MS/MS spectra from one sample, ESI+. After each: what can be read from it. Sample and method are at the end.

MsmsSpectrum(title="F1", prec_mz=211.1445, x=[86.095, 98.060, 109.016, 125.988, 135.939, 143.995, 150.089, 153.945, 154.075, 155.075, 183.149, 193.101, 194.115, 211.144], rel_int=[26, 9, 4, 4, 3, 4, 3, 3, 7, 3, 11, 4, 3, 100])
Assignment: Likely formula C11H18N2O2 ([M+H]+, ion C11H19N2O2+). Class: Carboxylic acids and derivatives. Eluted at 34 s.
Structure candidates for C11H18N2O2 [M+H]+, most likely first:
- Cyclo(proline-leucine), CC(C)CC1NC(=O)C2CCCN2C1=O, p=0.18
- CCCCC1NC(=O)C2CCCN2C1=O, p=0.04
- not listed, p=0.78
Assigned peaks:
- 211.144 C11H19N2O2+ (precursor)
- 183.149 C10H19N2O+ (loss of CO)
- 150.089 C9H12NO+ (loss of C2H7NO)
- 98.060 C5H8NO+ (loss of C6H11NO)
- 86.095 C5H12N+ (loss of C6H7NO2)

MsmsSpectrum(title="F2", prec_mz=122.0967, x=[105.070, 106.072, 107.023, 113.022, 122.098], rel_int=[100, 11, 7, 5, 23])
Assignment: The ion is C8H12N+. A better scan would help confirm this. Eluted at 35 s.
Assigned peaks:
- 122.098 C8H12N+ (precursor)
- 105.070 C8H9+ (loss of NH3)

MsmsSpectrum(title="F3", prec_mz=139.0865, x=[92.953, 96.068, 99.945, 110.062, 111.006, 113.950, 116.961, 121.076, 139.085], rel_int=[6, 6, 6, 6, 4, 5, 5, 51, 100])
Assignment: Neutral losses: H2O to 121.076. Candidate ion formulas, none certain: C7H11N2O+ 0.61. If right, neutral C7H10N2O, [M+H]+. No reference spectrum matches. Eluted at 38 s.

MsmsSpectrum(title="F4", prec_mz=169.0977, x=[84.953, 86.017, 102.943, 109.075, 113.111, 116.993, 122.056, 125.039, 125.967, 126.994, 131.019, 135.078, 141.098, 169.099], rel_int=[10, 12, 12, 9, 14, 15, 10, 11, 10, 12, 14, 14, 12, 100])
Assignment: Tentative composition C8H13N2O2+. A better scan would help confirm this. Eluted at 42 s.

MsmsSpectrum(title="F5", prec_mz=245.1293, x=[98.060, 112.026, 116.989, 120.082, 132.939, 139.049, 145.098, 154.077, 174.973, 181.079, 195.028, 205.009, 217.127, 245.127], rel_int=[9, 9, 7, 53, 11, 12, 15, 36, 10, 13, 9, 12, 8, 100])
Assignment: Likely formula C14H16N2O2 ([M+H]+, ion C14H17N2O2+). Class: Carboxylic acids and derivatives. Eluted at 43 s.
Structure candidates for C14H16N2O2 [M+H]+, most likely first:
- cyclo(L-Phe-D-Pro), O=C1NC(Cc2ccccc2)C(=O)N2CCCC12, p=0.44
- not listed, p=0.56
Assigned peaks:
- 245.127 C14H17N2O2+ (precursor)
- 145.098 C6H13N2O2+ (loss of C8H4)
- 139.049 C6H7N2O2+ (loss of C8H10)
- 120.082 C8H10N+ (loss of C6H7NO2)
- 98.060 C5H8NO+ (loss of C9H9NO)

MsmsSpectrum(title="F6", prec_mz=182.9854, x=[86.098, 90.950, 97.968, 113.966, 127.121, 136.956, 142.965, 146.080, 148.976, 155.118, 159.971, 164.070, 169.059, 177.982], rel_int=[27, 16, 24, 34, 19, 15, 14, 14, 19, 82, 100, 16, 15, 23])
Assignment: Reads as inorganic or metal-containing ion. A better scan would help confirm this. Eluted at 49 s.

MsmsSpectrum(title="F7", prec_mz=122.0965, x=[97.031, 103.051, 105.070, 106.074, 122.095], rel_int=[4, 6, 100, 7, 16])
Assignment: The ion is C8H12N+. Class: Benzene and substituted derivatives. A better scan would help confirm this. Eluted at 66 s.
Assigned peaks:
- 122.095 C8H12N+ (precursor)
- 105.070 C8H9+ (loss of NH3)

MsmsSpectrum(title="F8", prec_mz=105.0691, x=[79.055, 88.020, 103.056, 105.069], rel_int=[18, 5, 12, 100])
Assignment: Likely formula C8H10O ([M+H-H2O]+, ion C8H9+). A better scan would help confirm this. Eluted at 67 s.
Structure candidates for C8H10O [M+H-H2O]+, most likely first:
- 2-Phenylethanol, OCCc1ccccc1, p=0.33
- 1-Phenylethanol, CC(O)c1ccccc1, p=0.06
- 4-Methylbenzyl alcohol, Cc1ccc(CO)cc1, p=0.03
- not listed, p=0.58
Assigned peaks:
- 105.069 C8H9+ (precursor)
- 79.055 C6H7+ (loss of C2H2)

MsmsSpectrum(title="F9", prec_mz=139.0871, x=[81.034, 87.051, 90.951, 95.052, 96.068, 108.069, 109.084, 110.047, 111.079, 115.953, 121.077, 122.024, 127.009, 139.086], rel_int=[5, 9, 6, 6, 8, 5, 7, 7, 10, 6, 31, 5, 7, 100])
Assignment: The ion is C7H11N2O+. A better scan would help confirm this. Eluted at 69 s.

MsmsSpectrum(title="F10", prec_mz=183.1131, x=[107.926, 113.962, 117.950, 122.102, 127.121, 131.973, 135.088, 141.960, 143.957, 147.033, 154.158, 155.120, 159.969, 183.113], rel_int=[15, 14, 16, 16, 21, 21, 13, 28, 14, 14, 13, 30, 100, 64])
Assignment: Tentative composition C9H15N2O2+. Another ion of the same compound would help confirm this. Much of the strong signal is not assigned to this ion. Eluted at 75 s.

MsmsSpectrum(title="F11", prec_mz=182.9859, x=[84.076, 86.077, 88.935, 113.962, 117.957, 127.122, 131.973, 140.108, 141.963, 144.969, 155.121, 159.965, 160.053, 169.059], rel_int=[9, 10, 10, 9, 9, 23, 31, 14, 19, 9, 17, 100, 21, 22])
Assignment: Reads as inorganic or metal-containing ion. A better scan would help confirm this. Eluted at 80 s.

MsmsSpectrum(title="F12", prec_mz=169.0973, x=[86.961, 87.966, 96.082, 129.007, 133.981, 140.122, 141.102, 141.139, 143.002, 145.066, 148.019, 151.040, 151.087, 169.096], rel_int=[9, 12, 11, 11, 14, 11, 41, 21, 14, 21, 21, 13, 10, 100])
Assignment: Tentative composition C8H13N2O2+. Eluted at 91 s.

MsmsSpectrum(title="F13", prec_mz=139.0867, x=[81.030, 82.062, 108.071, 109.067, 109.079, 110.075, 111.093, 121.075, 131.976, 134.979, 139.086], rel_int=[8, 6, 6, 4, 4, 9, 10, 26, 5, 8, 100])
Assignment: Tentative composition C7H11N2O+. Eluted at 102 s.

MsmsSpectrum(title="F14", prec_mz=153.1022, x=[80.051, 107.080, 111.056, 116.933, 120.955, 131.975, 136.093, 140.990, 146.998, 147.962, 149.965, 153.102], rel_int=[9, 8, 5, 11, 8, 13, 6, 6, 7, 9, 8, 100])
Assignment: Tentative composition C8H13N2O+. A better scan would help confirm this. Eluted at 114 s.

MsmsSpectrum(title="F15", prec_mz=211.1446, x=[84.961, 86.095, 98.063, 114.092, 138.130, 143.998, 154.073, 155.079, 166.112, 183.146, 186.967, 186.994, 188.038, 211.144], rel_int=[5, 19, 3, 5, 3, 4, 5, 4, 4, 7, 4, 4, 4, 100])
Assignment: Tentatively Cyclo(proline-leucine), CC(C)CC1NC(=O)C2CCCN2C1=O or a related isomer (C11H18N2O2, [M+H]+). Eluted at 121 s.

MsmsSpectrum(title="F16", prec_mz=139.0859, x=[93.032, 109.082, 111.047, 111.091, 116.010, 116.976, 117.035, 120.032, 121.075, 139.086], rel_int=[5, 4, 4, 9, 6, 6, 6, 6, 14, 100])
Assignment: Tentative composition C7H11N2O+. A better scan would help confirm this. Eluted at 135 s.

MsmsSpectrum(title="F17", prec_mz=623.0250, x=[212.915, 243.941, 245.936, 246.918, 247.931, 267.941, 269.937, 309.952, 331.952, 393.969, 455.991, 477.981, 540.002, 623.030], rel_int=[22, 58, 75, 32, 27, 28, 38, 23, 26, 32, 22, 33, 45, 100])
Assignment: Reads as inorganic or metal-containing ion. Eluted at 144 s.

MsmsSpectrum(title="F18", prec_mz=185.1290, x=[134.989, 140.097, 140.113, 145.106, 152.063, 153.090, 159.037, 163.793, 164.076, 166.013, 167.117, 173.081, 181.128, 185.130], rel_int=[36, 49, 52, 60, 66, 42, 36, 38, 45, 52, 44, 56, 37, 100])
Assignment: Tentative composition C9H17N2O2+. Another ion of the same compound would help confirm this. Much of the strong signal is not assigned to this ion. Eluted at 147 s.

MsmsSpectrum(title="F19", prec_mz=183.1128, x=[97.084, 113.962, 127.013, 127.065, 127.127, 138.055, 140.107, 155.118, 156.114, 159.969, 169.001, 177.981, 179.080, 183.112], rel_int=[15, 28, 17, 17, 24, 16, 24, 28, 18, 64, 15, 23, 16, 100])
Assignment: Tentative composition C9H15N2O2+. The call may need more than this one scan. Much of the strong signal is not assigned to this ion. Eluted at 176 s.

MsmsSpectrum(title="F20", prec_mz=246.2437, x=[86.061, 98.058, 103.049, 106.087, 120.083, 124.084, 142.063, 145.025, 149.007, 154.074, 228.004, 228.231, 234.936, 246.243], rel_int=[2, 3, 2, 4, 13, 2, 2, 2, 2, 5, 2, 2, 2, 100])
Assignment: Tentative composition C14H32NO2+. A better scan would help confirm this. Eluted at 184 s.

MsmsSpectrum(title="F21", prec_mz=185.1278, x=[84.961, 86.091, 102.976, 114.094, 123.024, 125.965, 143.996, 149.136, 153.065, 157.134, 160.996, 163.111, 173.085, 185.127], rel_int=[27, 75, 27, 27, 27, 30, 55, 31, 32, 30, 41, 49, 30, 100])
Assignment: No formula scored well. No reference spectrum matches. Eluted at 193 s.

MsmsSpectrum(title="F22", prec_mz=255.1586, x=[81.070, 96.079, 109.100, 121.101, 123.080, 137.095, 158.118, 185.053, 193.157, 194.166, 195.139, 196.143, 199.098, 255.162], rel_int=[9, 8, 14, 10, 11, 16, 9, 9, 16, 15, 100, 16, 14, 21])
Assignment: Tentative composition C14H23O4+. A better scan would help confirm this. Eluted at 206 s.
Assigned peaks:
- 195.139 C12H19O2+ (loss of C2H4O2)
- 193.157 C13H21O+ (loss of CH2O3)
- 137.095 C9H13O+ (loss of C5H10O3)
- 123.080 C8H11O+ (loss of C6H12O3)
- 121.101 C9H13+ (loss of C5H10O4)
- 109.100 C8H13+ (loss of C6H10O4)
- 81.070 C6H9+ (loss of C8H14O4)

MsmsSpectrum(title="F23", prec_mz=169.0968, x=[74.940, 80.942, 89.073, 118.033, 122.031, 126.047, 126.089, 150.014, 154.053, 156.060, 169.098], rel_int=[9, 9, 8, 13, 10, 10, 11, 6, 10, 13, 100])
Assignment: Tentative composition C8H13N2O2+. A better scan would help confirm this. Eluted at 243 s.

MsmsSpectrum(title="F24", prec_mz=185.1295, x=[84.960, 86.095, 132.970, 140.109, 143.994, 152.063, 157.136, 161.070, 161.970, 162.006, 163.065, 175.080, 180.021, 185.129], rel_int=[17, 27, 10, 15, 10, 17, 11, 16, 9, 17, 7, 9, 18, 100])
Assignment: Tentative composition C9H17N2O2+. A better scan would help confirm this. Eluted at 251 s.

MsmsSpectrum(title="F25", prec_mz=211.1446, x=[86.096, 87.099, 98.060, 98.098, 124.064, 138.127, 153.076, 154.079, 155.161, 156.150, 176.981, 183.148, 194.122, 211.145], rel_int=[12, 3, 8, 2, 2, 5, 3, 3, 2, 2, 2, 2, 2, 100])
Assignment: The ion is C11H19N2O2+. Eluted at 256 s.

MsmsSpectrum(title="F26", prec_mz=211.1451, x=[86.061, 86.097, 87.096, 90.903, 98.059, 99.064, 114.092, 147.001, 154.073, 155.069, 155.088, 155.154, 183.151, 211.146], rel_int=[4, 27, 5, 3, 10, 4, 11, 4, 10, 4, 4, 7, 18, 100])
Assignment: Tentatively Cyclo(proline-leucine), CC(C)CC1NC(=O)C2CCCN2C1=O or a related isomer (C11H18N2O2, [M+H]+). Class: Carboxylic acids and derivatives. Eluted at 289 s.
Structure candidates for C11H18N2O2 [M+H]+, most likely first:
- Cyclo(proline-leucine), CC(C)CC1NC(=O)C2CCCN2C1=O, p=0.62
- CCCCC1NC(=O)C2CCCN2C1=O, p=0.03
- not listed, p=0.35
Assigned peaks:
- 211.146 C11H19N2O2+ (precursor)
- 183.151 C10H19N2O+ (loss of CO)
- 155.154 C9H19N2+ (loss of C2O2)
- 114.092 C6H12NO+ (loss of C5H7NO)
- 98.059 C5H8NO+ (loss of C6H11NO)
- 86.097 C5H12N+ (loss of C6H7NO2)
- 86.061 C4H8NO+ (loss of C7H11NO)

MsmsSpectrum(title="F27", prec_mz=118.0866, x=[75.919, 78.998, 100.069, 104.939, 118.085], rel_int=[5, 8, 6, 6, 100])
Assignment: Tentative composition C5H12NO2+. Eluted at 320 s.

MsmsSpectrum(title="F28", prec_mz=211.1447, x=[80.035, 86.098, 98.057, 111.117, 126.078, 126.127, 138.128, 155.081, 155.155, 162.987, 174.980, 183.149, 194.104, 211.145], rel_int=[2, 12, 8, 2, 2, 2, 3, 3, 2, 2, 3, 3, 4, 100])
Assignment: Tentatively Cyclo(proline-leucine), CC(C)CC1NC(=O)C2CCCN2C1=O or a related isomer (C11H18N2O2, [M+H]+). Class: Carboxylic acids and derivatives. Eluted at 326 s.
Structure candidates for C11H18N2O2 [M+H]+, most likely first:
- Cyclo(proline-leucine), CC(C)CC1NC(=O)C2CCCN2C1=O, p=0.32
- CCCCC1NC(=O)C2CCCN2C1=O, p=0.07
- not listed, p=0.61
Assigned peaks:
- 211.145 C11H19N2O2+ (precursor)
- 183.149 C10H19N2O+ (loss of CO)
- 155.155 C9H19N2+ (loss of C2O2)
- 155.081 C7H11N2O2+ (loss of C4H8)
- 138.128 C9H16N+ (loss of C2H3NO2)
- 126.127 C8H16N+ (loss of C3H3NO2)
- 111.117 C8H15+ (loss of C3H4N2O2)
- 86.098 C5H12N+ (loss of C6H7NO2)

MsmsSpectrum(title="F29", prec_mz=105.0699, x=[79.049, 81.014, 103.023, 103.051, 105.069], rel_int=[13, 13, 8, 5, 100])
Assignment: Tentative composition C8H9+. Eluted at 329 s.

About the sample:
Instrument: maXis 4G
Run type: blank
Title: AMG Bloom Attack
